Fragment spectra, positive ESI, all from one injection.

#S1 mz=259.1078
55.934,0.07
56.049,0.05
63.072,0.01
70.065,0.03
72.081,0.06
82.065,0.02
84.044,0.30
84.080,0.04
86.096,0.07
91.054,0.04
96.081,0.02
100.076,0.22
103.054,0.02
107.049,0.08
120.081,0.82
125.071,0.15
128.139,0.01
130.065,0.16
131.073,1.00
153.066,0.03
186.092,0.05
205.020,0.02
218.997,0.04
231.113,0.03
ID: Ion formula probably C14H15N2O3+. Observed at 157 s.
Peak formulas, by exact mass: 56.049 = C3H6N+ | 72.081 = C4H10N+ loss of C10H5NO3 | 84.044 = C4H6NO+ loss of C10H9NO2 | 84.080 = C5H10N+ loss of C9H5NO3 | 91.054 = C7H7+ loss of C7H8N2O3 | 100.076 = C5H10NO+ loss of C9H5NO2 | 107.049 = C7H7O+ loss of C7H8N2O2 | 120.081 = C8H10N+ loss of C6H5NO3 | 125.071 = C6H9N2O+ loss of C8H6O2 | 130.065 = C9H8N+ loss of C5H7NO3 | 131.073 = C9H9N+• | 186.092 = C12H12NO+ loss of C2H3NO2

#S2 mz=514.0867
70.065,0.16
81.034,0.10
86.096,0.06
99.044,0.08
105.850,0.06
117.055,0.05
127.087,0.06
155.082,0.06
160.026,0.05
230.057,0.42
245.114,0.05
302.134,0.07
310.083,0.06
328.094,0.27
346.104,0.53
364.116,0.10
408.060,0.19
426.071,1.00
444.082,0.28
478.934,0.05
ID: Likely formula C19H20N3O12P ([M+H]+, ion C19H21N3O12P+). Observed at 157 s.
Peak formulas, by exact mass: 70.065 = C4H8N+ | 81.034 = C5H5O+ | 86.096 = C5H12N+ | 99.044 = C5H7O2+ | 117.055 = C5H9O3+ | 127.087 = C6H11N2O+ | 364.116 = C18H20O8+• | 408.060 = C16H15N3O8P+ loss of C3H6O4 | 426.071 = C18H19O10P+• | 444.082 = C18H21O11P+•
Structure candidates, most likely first: C=C(OP(=O)(O)OCC(O)C(O)C(O)Cn1c2nc(=O)[nH]c(=O)c-2cc2ccc(O)cc21)C(=O)O as [M+H]+: 17% | O=C(O)C(O)COP(=O)(O)OCC(O)C(O)C(O)Cn1c2cc(=O)ccc-2cc2c(=O)[nH]c(=O)[nH]c21 as [M+H-H2O]+: 7% | something else: 76%

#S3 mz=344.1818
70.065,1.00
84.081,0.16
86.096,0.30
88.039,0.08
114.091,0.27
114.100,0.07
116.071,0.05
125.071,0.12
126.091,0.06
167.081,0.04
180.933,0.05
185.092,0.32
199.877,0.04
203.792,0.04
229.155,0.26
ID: [M+H]+ of C15H25N3O6; a weak lead is Asp-Pro-Ile, CCC(C)C(NC(=O)C1CCCN1C(=O)C(N)CC(=O)O)C(=O)O or something close to it. Observed at 158 s.
Peak formulas, by exact mass: 70.065 = C4H8N+ | 84.081 = C5H10N+ | 86.096 = C5H12N+ | 88.039 = C3H6NO2+ | 114.091 = C6H12NO+ | 116.071 = C5H10NO2+ | 125.071 = C6H9N2O+ | 126.091 = C7H12NO+ | 167.081 = C8H11N2O2+ loss of C7H15NO4 | 185.092 = C8H13N2O3+ loss of C7H13NO3 | 229.155 = C11H21N2O3+ loss of C4H5NO3
Structure candidates for C15H25N3O6 [M+H]+, most likely first: Asp-Pro-Ile, CCC(C)C(NC(=O)C1CCCN1C(=O)C(N)CC(=O)O)C(=O)O: 24% | Asp-Pro-Leu, CC(C)CC(NC(=O)C1CCCN1C(=O)C(N)CC(=O)O)C(=O)O: 16% | something else: 60%

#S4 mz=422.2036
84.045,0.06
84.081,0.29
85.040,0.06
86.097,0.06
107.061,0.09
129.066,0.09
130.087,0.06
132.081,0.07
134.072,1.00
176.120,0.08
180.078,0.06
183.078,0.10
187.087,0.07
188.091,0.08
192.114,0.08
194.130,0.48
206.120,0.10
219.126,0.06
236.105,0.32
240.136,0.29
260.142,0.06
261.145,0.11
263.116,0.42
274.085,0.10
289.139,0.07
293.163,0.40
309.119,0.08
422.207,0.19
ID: Low-mass fragments fit 130.087 C6H12NO2+, 86.097 C5H12N+, 85.040 C3H5N2O+, 84.081 C5H10N+, 84.045 C4H6NO+. Observed at 158 s.

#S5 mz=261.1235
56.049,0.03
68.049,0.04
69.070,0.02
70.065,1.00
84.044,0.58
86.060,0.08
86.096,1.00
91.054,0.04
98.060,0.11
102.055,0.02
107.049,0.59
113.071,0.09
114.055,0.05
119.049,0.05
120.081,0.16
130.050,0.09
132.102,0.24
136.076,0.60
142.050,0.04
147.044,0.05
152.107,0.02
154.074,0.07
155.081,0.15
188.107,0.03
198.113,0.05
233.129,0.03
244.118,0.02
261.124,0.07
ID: Likely cyclo(tyrosyl-prolyl), O=C1NC(Cc2ccc(O)cc2)C(=O)N2CCCC12 or a close isomer (C14H16N2O3, [M+H]+). Class: Carboxylic acids and derivatives. Observed at 159 s.
Peak formulas, by exact mass: 70.065 = C4H8N+ loss of C10H9NO3 | 84.044 = C4H6NO+ loss of C10H11NO2 | 86.060 = C4H8NO+ loss of C10H9NO2 | 86.096 = C5H12N+ loss of C9H5NO3 | 98.060 = C5H8NO+ loss of C9H9NO2 | 107.049 = C7H7O+ loss of C7H10N2O2 | 113.071 = C5H9N2O+ loss of C9H8O2 | 114.055 = C5H8NO2+ loss of C9H9NO | 119.049 = C8H7O+ loss of C6H10N2O2 | 120.081 = C8H10N+ loss of C6H7NO3 | 130.050 = C5H8NO3+ loss of C9H9N | 136.076 = C8H10NO+ loss of C6H7NO2 | 142.050 = C6H8NO3+ loss of C8H9N | 147.044 = C9H7O2+ loss of C5H10N2O | 155.081 = C7H11N2O2+ loss of C7H6O | 261.124 = C14H17N2O3+ (precursor)
Structure candidates for C14H16N2O3 [M+H]+, most likely first: cyclo(tyrosyl-prolyl), O=C1NC(Cc2ccc(O)cc2)C(=O)N2CCCC12: 85% | O=C1NC2CCCN(C2=O)C1Cc1ccc(O)cc1: 5% | something else: 10%

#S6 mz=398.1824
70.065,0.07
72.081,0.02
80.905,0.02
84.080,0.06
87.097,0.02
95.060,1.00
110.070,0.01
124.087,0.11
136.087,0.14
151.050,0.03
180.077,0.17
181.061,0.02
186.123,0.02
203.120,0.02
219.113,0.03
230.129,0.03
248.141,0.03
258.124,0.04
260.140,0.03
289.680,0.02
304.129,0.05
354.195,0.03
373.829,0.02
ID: Likely formula C20H23N5O4 ([M+H]+, ion C20H24N5O4+). Observed at 160 s.
Peak formulas, by exact mass: 70.065 = C4H8N+ | 84.080 = C5H10N+ | 95.060 = C5H7N2+ | 124.087 = C6H10N3+ | 136.087 = C7H10N3+ | 180.077 = C8H10N3O2+ | 304.129 = C15H18N3O4+ loss of C5H6N2

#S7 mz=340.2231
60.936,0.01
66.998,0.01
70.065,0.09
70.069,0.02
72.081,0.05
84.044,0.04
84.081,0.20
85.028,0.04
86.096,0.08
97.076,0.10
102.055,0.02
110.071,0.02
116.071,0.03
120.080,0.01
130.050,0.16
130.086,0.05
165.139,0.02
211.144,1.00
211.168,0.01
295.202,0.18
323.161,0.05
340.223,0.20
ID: Ion formula probably C17H30N3O4+. Observed at 160 s.
Peak formulas, by exact mass: 70.065 = C4H8N+ | 72.081 = C4H10N+ | 84.081 = C5H10N+ | 86.096 = C5H12N+ | 97.076 = C5H9N2+ | 130.050 = C5H8NO3+ | 130.086 = C6H12NO2+ | 211.144 = C11H19N2O2+ loss of C6H11NO2 | 295.202 = C16H27N2O3+ loss of CH3NO | 340.223 = C17H30N3O4+ (precursor)

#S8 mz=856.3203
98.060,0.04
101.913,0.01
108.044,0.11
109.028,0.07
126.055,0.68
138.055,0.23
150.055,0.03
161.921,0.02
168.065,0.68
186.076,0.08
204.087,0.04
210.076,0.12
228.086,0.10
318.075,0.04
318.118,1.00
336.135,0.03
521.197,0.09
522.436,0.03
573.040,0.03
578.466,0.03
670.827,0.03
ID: Low-mass fragments fit 168.065 C8H10NO3+, 138.055 C7H8NO2+, 126.055 C6H8NO2+, 109.028 C6H5O2+, 108.044 C6H6NO+. Observed at 161 s.

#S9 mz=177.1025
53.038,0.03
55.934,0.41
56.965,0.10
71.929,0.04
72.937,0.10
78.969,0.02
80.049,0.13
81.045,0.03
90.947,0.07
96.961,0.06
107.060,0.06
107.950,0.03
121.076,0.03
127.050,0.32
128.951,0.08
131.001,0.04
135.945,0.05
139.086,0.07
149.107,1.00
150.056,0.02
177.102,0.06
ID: Ion formula probably C10H13N2O+. Observed at 162 s.
Peak formulas, by exact mass: 80.049 = C5H6N+ loss of C5H7NO | 107.060 = C6H7N2+ loss of C4H6O | 139.086 = C7H11N2O+ loss of C3H2 | 149.107 = C9H13N2+ loss of CO | 177.102 = C10H13N2O+ (precursor)

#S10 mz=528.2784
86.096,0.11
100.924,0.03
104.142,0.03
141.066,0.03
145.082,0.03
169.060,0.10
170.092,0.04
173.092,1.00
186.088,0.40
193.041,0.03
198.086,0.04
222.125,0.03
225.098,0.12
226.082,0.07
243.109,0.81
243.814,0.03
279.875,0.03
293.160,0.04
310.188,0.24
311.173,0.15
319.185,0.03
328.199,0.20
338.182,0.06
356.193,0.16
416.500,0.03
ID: Low-mass fragments fit 173.092 C7H13N2O3+, 169.060 C7H9N2O3+, 86.096 C5H12N+. Observed at 163 s.

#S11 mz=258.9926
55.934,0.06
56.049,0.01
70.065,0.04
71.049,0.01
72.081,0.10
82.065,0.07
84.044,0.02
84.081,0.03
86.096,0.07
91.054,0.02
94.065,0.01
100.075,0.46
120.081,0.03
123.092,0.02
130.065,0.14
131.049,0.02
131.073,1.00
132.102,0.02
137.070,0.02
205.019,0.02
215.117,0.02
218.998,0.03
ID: No annotation. Observed at 164 s.

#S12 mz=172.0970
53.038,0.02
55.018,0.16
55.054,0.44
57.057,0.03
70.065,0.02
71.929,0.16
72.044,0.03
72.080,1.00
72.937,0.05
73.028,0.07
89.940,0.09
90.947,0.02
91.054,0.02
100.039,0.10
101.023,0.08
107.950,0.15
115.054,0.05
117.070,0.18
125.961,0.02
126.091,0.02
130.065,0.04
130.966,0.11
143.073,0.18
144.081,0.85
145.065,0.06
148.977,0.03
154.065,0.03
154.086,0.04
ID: Ion formula probably C8H14NO3+. Observed at 165 s.
Peak formulas, by exact mass: 55.018 = C3H3O+ loss of C5H11NO2 | 55.054 = C4H7+ loss of C4H7NO3 | 72.080 = C4H10N+ loss of C4H4O3 | 73.028 = C3H5O2+ loss of C5H9NO | 100.039 = C4H6NO2+ loss of C4H8O | 101.023 = C4H5O3+ loss of C4H9N
Structure candidates for C8H15NO4 [M+H-H2O]+, most likely first: 4-[(2-hydroxy-2-methylpropyl)amino]-4-oxobutanoic acid, CC(C)(O)CNC(=O)CCC(=O)O: 17% | something else: 83%

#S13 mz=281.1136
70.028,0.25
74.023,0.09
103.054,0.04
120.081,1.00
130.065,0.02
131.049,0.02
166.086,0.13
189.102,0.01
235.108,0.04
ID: [M+H]+ of C13H16N2O5; best candidate, uncertain: beta-aspartyl-phenylalanine, NC(CC(=O)NC(Cc1ccccc1)C(=O)O)C(=O)O. Observed at 165 s.
Peak formulas, by exact mass: 70.028 = C3H4NO+ | 74.023 = C2H4NO2+ | 120.081 = C8H10N+ loss of C5H7NO5 | 166.086 = C9H12NO2+ loss of C4H5NO3
Structure candidates for C13H16N2O5 [M+H]+, most likely first: beta-aspartyl-phenylalanine, NC(CC(=O)NC(Cc1ccccc1)C(=O)O)C(=O)O: 52% | Asp-Phe, NC(CC(=O)O)C(=O)NC(Cc1ccccc1)C(=O)O: 6% | something else: 42%

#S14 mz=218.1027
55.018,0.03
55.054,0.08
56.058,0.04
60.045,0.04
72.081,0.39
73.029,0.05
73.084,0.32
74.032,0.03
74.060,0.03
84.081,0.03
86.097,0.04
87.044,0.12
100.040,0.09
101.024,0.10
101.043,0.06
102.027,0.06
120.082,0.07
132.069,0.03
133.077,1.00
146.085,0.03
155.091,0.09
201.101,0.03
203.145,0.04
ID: Ion formula probably C9H16NO5+. Much of the strong signal is not assigned to this ion. Observed at 165 s.

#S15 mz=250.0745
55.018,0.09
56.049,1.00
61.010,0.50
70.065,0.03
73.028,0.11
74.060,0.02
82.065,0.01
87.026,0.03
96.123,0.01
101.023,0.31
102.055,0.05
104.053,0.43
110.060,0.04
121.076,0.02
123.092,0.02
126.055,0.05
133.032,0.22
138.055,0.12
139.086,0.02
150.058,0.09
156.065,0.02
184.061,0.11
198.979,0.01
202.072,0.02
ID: [M+H]+ of C9H15NO5S, probably N-succinyl methionine, CSCCC(NC(=O)CCC(=O)O)C(=O)O. Class: Carboxylic acids and derivatives. Observed at 165 s.
Peak formulas, by exact mass: 55.018 = C3H3O+ loss of C6H13NO4S | 56.049 = C3H6N+ loss of C6H10O5S | 61.010 = C2H5S+ loss of C7H11NO5 | 73.028 = C3H5O2+ loss of C6H11NO3S | 101.023 = C4H5O3+ (*C(=O)CCC(=O)O) | 102.055 = C4H8NO2+ loss of C5H8O3S | 104.053 = C4H10NS+ loss of C5H6O5 | 126.055 = C6H8NO2+ loss of C3H8O3S | 133.032 = C5H9O2S+ (*C(CCSC)C(=O)O) | 138.055 = C7H8NO2+ loss of C2H8O3S | 150.058 = C5H12NO2S+ (*NC(CCSC)C(=O)O) | 184.061 = C8H10NO4+ loss of CH6OS
Structure candidates for C9H15NO5S [M+H]+, most likely first: N-succinyl methionine, CSCCC(NC(=O)CCC(=O)O)C(=O)O: 74% | something else: 26%

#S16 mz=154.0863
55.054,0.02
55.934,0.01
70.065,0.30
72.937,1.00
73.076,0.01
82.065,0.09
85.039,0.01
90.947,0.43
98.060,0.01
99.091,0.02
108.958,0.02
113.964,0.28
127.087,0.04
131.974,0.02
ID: Composition C8H12NO2+; not identified further. This scan alone may not settle the call. Much of the strong signal is not assigned to this ion. Observed at 166 s.

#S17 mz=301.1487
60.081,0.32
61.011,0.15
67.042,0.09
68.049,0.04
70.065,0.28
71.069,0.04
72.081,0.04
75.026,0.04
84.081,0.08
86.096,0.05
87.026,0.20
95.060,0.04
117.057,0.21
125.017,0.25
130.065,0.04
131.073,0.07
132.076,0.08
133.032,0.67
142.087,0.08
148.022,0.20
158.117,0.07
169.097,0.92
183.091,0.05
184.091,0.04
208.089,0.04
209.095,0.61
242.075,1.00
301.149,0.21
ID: Neutral losses: C3H9N to 242.075. Low-mass fragments fit 158.117 C8H16NO2+, 142.087 C7H12NO2+, 86.096 C5H12N+, 84.081 C5H10N+, 70.065 C4H8N+, 60.081 C3H10N+. Observed at 166 s.

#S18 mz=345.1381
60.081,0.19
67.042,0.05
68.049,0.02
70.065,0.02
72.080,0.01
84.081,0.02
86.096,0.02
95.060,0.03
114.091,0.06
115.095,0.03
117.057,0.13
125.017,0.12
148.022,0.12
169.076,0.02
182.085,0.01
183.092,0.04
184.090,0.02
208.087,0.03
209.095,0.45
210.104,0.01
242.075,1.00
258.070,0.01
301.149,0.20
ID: Ion formula probably C17H21N4O2S+. Observed at 166 s.
Peak formulas, by exact mass: 60.081 = C3H10N+ | 114.091 = C6H12NO+ | 117.057 = C8H7N+• | 125.017 = C5H5N2S+ | 148.022 = C8H6NS+ loss of C9H15N3O2 | 209.095 = C13H11N3+• | 242.075 = C13H12N3S+ loss of C4H9NO2 | 301.149 = C16H21N4S+ loss of CO2
Structure candidates for C17H21N4O2S [M]+, most likely first: C[N+](C)(C)C(Cc1cnc(Sc2c[nH]c3ccccc23)[nH]1)C(=O)O (in silico): 15% | something else: 85%

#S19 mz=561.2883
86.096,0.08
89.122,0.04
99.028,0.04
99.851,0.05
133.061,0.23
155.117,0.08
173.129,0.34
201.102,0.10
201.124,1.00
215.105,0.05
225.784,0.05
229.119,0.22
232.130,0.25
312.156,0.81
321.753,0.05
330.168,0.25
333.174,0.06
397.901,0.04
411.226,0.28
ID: Ion formula probably C23H41N6O10+. Observed at 167 s.
Peak formulas, by exact mass: 86.096 = C5H12N+ | 133.061 = C4H9N2O3+ | 155.117 = C8H15N2O+ | 173.129 = C8H17N2O2+ | 201.102 = C12H13N2O+ | 201.124 = C9H17N2O3+ | 312.156 = C16H24O6+• | 330.168 = C16H26O7+• | 411.226 = C22H29N5O3+•

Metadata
Source: Amycolatopsis japonicum
Mass spectrometer: Orbitrap ID-X
Preparation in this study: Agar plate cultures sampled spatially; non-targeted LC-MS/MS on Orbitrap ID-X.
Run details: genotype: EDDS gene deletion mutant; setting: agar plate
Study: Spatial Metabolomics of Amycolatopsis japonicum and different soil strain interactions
